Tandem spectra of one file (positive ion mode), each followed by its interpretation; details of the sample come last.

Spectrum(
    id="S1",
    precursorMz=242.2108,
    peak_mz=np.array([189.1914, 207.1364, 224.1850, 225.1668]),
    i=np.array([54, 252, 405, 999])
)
Ion formula probably C14H28NO2+. A better scan would help confirm this. Much of the strong signal is not assigned to this ion. Elutes at 8.3 min.

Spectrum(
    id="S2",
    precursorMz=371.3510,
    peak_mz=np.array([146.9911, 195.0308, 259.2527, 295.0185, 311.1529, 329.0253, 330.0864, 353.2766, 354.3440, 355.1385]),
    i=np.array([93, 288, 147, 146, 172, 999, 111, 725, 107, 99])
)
Ion formula probably C23H47O3+. A better scan would help confirm this. Much of the strong signal is not assigned to this ion. Elutes at 45.8 min.

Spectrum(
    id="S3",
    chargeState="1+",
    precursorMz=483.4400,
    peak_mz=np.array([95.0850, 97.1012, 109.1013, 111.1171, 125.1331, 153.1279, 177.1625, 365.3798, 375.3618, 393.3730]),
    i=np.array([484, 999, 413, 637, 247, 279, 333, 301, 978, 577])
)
Ion formula probably C30H59O4+. Elutes at 45.0 min.
Peak formulas, by exact mass: 95.0850: C7H11+ | 97.1012: C7H13+ | 109.1013: C8H13+ | 111.1171: C8H15+ | 125.1331: C9H17+ | 153.1279: C10H17O+ | 393.3730: C26H49O2+ loss of C4H10O2

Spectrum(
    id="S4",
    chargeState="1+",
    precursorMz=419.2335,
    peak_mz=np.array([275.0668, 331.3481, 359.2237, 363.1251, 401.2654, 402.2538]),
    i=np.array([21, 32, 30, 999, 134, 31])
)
Ion formula C24H36O4P+; adduct and structure open. A better scan would help confirm this. Much of the strong signal is not assigned to this ion. Elutes at 17.3 min.

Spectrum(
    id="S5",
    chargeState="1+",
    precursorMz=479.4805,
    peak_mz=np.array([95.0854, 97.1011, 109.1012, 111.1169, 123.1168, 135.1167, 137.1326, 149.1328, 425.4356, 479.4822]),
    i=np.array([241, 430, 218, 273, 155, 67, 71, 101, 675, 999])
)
Ion formula probably C32H63O2+. Elutes at 69.0 min.
Peak formulas, by exact mass: 95.0854: C7H11+ | 97.1011: C7H13+ | 109.1012: C8H13+ | 111.1169: C8H15+ | 123.1168: C9H15+ | 135.1167: C10H15+ | 137.1326: C10H17+ | 149.1328: C11H17+ | 425.4356: C28H57O2+ loss of C4H6 | 479.4822: precursor

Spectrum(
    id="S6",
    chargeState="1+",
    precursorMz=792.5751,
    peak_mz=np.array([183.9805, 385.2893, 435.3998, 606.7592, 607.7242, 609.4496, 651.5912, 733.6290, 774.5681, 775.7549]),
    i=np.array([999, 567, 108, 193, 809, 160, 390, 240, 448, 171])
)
Ion formula probably C42H83NO10P+. A better scan would help confirm this. Elutes at 48.8 min.
Peak formulas, by exact mass: 385.2893: C29H37+ | 435.3998: C32H51+ | 609.4496: C32H66O8P+ | 651.5912: C41H79O5+ | 774.5681: C42H81NO9P+ loss of H2O

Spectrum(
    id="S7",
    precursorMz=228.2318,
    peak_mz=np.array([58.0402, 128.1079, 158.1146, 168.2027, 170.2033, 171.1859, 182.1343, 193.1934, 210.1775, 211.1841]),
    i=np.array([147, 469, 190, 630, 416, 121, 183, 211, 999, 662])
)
Ion formula probably C14H30NO+. Much of the strong signal is not assigned to this ion. Elutes at 53.2 min.

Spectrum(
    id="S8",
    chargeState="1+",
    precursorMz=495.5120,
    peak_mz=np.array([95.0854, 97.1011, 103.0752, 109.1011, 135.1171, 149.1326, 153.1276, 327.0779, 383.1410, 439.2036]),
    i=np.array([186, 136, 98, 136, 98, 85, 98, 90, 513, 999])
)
Ion formula probably C33H67O2+. Elutes at 68.3 min.

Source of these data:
Species: Homo sapiens
MS platform: LTQ Orbitrap Velos
Treatment: mock infection
Method: lipidomics, positive mode
Time: 12 hours
Material: Calu-3 2B4 cells
Data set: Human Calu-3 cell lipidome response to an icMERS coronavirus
